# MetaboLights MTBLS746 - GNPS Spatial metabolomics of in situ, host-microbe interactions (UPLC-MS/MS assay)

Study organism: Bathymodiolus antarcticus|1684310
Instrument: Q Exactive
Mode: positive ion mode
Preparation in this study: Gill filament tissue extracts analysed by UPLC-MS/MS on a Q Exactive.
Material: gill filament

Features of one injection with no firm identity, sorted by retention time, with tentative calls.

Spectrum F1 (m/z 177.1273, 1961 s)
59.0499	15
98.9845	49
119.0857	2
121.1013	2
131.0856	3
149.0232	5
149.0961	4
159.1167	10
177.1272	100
Composition C12H17O+; not identified further.

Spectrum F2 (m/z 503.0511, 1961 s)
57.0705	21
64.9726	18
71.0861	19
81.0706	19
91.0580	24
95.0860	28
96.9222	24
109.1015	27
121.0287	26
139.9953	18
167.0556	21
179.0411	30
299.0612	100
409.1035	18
By mass alone: 109.1015 C8H13+, 95.0860 C7H11+, 81.0706 C6H9+, 71.0861 C5H11+, 57.0705 C4H9+.

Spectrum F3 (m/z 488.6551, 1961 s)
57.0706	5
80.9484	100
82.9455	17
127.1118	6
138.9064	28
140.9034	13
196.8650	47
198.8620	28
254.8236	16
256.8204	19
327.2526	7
Likely inorganic or metal-containing ion.

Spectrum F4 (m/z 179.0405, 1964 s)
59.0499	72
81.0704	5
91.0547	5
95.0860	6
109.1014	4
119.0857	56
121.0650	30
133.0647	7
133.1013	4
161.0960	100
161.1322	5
By mass alone: 133.0647 C9H9O+.

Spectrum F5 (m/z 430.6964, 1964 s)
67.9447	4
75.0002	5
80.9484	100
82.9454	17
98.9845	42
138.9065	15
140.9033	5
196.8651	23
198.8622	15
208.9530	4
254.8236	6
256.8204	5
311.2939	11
Likely inorganic or metal-containing ion.

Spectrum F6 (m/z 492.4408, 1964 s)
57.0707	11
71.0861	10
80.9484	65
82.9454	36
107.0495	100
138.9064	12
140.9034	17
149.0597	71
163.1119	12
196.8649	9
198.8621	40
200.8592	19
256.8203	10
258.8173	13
C31H58NO3+; most likely C31H54O3 as [M+NH4]+. No structure assigned. Some main peaks are unassigned, so the spectrum may be mixed.

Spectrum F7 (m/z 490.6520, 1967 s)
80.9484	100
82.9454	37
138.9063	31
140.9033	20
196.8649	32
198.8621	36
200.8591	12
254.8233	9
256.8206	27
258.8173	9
Likely inorganic or metal-containing ion.

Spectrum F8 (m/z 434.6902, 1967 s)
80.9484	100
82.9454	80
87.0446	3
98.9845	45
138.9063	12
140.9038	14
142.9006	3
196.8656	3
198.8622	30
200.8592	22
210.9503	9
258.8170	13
Likely inorganic or metal-containing ion.

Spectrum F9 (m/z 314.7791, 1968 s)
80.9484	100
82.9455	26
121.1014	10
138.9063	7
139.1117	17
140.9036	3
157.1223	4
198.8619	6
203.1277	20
Unknown.

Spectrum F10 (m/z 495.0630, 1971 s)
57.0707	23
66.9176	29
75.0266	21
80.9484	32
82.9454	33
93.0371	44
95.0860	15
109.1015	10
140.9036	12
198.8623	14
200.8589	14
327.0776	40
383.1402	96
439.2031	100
By mass alone: 109.1015 C8H13+, 95.0860 C7H11+.

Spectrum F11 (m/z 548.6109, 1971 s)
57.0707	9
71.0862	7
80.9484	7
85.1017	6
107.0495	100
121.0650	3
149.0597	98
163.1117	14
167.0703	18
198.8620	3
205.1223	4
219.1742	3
By mass alone: 163.1117 C11H15O+, 107.0495 C7H7O+, 85.1017 C6H13+, 71.0862 C5H11+.

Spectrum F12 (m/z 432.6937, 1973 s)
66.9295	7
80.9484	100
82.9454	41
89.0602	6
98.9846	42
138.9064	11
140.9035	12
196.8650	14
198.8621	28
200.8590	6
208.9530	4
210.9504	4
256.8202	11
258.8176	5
Likely inorganic or metal-containing ion.

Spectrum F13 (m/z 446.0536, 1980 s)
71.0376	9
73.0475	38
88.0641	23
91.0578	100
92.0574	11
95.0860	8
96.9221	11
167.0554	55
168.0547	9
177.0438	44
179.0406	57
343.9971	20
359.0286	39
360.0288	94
By mass alone: 95.0860 C7H11+.

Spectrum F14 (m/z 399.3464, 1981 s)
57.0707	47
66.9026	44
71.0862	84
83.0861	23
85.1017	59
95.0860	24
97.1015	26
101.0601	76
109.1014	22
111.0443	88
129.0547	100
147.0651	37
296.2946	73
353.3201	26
C24H47O4+; most likely C24H46O4 as [M+H]+. No structure assigned. Likely class: Fatty Acyls.
Chance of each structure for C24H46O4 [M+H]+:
- bis(7-methyloctyl) hexanedioate, CC(C)CCCCCCOC(=O)CCCCC(=O)OCCCCCCC(C)C (0.16)
- dinonyl hexanedioate, CCCCCCCCCOC(=O)CCCCC(=O)OCCCCCCCCC (0.03)
- other (0.81)
Annotated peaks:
- 147.0651 = C6H11O4+
- 129.0547 = C6H9O3+
- 111.0443 = C6H7O2+
- 109.1014 = C8H13+
- 101.0601 = C5H9O2+
- 97.1015 = C7H13+
- 95.0860 = C7H11+
- 85.1017 = C6H13+
- 83.0861 = C6H11+
- 71.0862 = C5H11+
- 57.0707 = C4H9+

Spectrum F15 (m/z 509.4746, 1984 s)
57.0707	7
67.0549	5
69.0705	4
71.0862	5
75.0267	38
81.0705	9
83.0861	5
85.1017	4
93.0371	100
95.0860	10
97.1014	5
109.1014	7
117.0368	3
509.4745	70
Formula candidates: C33H65OS+ 0.45. By mass alone: 109.1014 C8H13+, 95.0860 C7H11+, 81.0705 C6H9+, 71.0862 C5H11+, 67.0549 C5H7+.

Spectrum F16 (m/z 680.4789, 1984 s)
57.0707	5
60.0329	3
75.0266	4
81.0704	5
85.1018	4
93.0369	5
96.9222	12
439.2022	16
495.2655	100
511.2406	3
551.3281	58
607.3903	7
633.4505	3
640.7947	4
Ion formula probably C42H67NO4P+. This spectrum alone may not be enough to confirm it.

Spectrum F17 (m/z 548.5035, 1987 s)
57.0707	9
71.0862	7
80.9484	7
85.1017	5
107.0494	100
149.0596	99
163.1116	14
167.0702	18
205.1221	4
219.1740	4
Likely Irganox 1076, CCCCCCCCCCCCCCCCCCOC(=O)CCc1cc(C(C)(C)C)c(O)c(C(C)(C)C)c1 or a close isomer (C35H62O3, [M+NH4]+). Likely class: Fatty Acyls.
Chance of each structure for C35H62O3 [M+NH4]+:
- Irganox 1076, CCCCCCCCCCCCCCCCCCOC(=O)CCc1cc(C(C)(C)C)c(O)c(C(C)(C)C)c1 (0.83)
- other (0.17)
Annotated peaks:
- 205.1221 = C13H17O2+
- 167.0702 = C9H11O3+
- 163.1116 = C11H15O+
- 149.0596 = C9H9O2+
- 107.0494 = C7H7O+
- 85.1017 = C6H13+
- 71.0862 = C5H11+
- 57.0707 = C4H9+

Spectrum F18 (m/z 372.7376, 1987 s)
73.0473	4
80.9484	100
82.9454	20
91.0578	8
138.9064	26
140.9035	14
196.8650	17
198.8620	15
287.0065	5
Likely inorganic or metal-containing ion.

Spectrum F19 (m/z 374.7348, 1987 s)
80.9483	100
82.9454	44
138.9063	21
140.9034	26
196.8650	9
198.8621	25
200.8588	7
Likely inorganic or metal-containing ion.

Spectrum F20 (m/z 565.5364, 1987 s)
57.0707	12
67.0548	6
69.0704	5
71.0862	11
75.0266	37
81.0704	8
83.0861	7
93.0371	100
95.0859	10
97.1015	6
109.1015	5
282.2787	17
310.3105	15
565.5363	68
Formula candidates: C37H73OS+ 0.24. By mass alone: 109.1015 C8H13+, 97.1015 C7H13+, 95.0859 C7H11+, 83.0861 C6H11+, 81.0704 C6H9+, 71.0862 C5H11+, 69.0704 C5H9+, 67.0548 C5H7+.

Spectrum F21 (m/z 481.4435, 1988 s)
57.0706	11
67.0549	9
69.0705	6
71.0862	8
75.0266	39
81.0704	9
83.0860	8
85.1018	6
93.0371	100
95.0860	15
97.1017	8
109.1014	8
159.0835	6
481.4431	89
Formula candidates: C31H61OS+ 0.53. If right, neutral C31H60OS, [M+H]+. Assuming C31H61OS+: peaks explained: 159.0835 C8H15OS+, 109.1014 C8H13+, 97.1017 C7H13+, 95.0860 C7H11+, 93.0371 C3H9OS+, 85.1018 C6H13+, 83.0860 C6H11+, 81.0704 C6H9+, 75.0266 C3H7S+, 71.0862 C5H11+, 69.0705 C5H9+, 67.0549 C5H7+, 57.0706 C4H9+.

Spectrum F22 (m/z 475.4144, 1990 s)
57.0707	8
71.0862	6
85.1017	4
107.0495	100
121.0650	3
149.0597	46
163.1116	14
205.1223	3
Likely octadecyl 3-(3-tert-butyl-4-hydroxyphenyl)propanoate, CCCCCCCCCCCCCCCCCCOC(=O)CCc1ccc(O)c(C(C)(C)C)c1 or a close isomer (C31H54O3, [M+H]+). Likely class: Fatty Acyls.
Chance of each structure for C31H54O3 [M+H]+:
- octadecyl 3-(3-tert-butyl-4-hydroxyphenyl)propanoate, CCCCCCCCCCCCCCCCCCOC(=O)CCc1ccc(O)c(C(C)(C)C)c1 (0.71)
- tetradecyl 3-(3,5-ditert-butyl-4-hydroxyphenyl)propanoate, CCCCCCCCCCCCCCOC(=O)CCc1cc(C(C)(C)C)c(O)c(C(C)(C)C)c1 (0.04)
- other (0.25)
Annotated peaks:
- 163.1116 = C11H15O+
- 149.0597 = C9H9O2+
- 107.0495 = C7H7O+
- 85.1017 = C6H13+
- 71.0862 = C5H11+
- 57.0707 = C4H9+

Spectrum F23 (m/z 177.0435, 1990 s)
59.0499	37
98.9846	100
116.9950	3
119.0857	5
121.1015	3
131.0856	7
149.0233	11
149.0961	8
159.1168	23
By mass alone: 149.0233 C8H5O3+.

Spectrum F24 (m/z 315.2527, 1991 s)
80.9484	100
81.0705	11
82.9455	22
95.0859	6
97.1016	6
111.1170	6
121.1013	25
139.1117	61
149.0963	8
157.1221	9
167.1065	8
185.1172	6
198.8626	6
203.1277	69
C18H35O4+; most likely C18H34O4 as [M+H]+. No structure assigned.
Chance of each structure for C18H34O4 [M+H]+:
- Dibutyl sebacate, CCCCOC(=O)CCCCCCCCC(=O)OCCCC (0.28)
- bis(2-methylpropyl) decanedioate, CC(C)COC(=O)CCCCCCCCC(=O)OCC(C)C (0.06)
- 1-O-butyl 10-O-(2-methylpropyl) decanedioate, CCCCOC(=O)CCCCCCCCC(=O)OCC(C)C (0.03)
- other (0.63)
Annotated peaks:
- 203.1277 = C10H19O4+
- 185.1172 = C10H17O3+
- 167.1065 = C10H15O2+
- 157.1221 = C9H17O2+
- 149.0963 = C10H13O+
- 139.1117 = C9H15O+
- 121.1013 = C9H13+
- 111.1170 = C8H15+
- 97.1016 = C7H13+
- 95.0859 = C7H11+
- 81.0705 = C6H9+

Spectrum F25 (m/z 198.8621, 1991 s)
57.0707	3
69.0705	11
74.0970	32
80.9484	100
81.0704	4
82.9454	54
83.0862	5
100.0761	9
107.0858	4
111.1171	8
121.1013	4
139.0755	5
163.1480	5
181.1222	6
Not annotated.

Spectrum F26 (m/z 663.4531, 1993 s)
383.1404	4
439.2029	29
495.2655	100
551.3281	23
[M+H]+ of C42H63O4P, probably Tris(2,4-di-tert-butylphenyl)phosphate, CC(C)(C)c1ccc(OP(=O)(Oc2ccc(C(C)(C)C)cc2C(C)(C)C)Oc2ccc(C(C)(C)C)cc2C(C)(C)C)c(C(C)(C)C)c1.

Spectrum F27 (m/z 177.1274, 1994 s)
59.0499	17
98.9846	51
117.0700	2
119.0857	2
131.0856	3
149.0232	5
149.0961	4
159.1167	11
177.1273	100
Composition C12H17O+; not identified further.

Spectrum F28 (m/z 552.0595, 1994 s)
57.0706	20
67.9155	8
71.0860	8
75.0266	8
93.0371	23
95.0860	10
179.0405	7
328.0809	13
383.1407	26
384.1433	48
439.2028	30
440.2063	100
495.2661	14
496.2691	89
By mass alone: 95.0860 C7H11+, 71.0860 C5H11+.

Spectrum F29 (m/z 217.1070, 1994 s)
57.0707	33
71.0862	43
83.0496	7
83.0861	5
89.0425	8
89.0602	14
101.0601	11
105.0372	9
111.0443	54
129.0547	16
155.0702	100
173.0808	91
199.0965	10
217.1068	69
Tentatively Lactone G (AA-DEG), O=C1CCCCC(=O)OCCOCCO1 or a related isomer (C10H16O5, [M+H]+).
Chance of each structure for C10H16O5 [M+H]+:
- Lactone G (AA-DEG), O=C1CCCCC(=O)OCCOCCO1 (0.30)
- other (0.70)
Annotated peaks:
- 217.1068 = C10H17O5+ precursor
- 199.0965 = C10H15O4+
- 173.0808 = C8H13O4+
- 155.0702 = C8H11O3+
- 129.0547 = C6H9O3+
- 111.0443 = C6H7O2+
- 101.0601 = C5H9O2+
- 89.0602 = C4H9O2+
- 83.0861 = C6H11+
- 83.0496 = C5H7O+
- 71.0862 = C5H11+
- 57.0707 = C4H9+
